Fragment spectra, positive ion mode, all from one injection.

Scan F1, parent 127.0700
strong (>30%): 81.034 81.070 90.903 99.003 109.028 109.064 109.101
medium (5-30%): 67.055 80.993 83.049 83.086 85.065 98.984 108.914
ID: No formula scored well. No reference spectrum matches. tR 2.6 min.

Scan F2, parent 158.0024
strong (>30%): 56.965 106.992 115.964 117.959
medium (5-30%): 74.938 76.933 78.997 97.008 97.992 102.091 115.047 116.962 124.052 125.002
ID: Likely inorganic or metal-containing ion. This scan alone may not settle the call. (p = 0.78). tR 14.2 min.

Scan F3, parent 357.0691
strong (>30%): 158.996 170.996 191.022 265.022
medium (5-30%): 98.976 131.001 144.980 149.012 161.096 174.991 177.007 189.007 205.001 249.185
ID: Likely metal adduct ion. (p = 0.77). tR 1.5 min.

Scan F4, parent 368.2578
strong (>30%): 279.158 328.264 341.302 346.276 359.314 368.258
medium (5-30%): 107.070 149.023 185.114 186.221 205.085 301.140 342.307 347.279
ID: Fragments with one fitting formula: 107.070 C4H11O3+. No formula scored well. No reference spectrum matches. tR 12.1 min.

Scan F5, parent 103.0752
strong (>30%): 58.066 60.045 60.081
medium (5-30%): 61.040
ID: C5H11O2+; most likely C5H10O2 as [M+H]+. No structure assigned. Much of the strong signal is not assigned to this ion. tR 9.9 min.

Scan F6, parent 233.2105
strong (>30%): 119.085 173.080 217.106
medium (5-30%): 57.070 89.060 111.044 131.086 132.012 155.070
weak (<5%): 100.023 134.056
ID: Fragments with one fitting formula: 89.060 C4H9O2+, 57.070 C4H9+. No formula scored well. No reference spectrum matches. tR 9.4 min.

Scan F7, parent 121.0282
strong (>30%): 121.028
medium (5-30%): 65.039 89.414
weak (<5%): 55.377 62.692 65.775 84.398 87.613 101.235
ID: Tentative composition C7H5O2+. Possibly formed in the source. tR 12.4 min.

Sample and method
Organisms in the study include: Bacteria, Fungi
MS platform: Q Exactive Plus
Setting: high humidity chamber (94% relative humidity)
Material: building material coupon swab
Dataset: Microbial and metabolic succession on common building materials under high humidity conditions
Keywords: metabolomics, built environment
Accession: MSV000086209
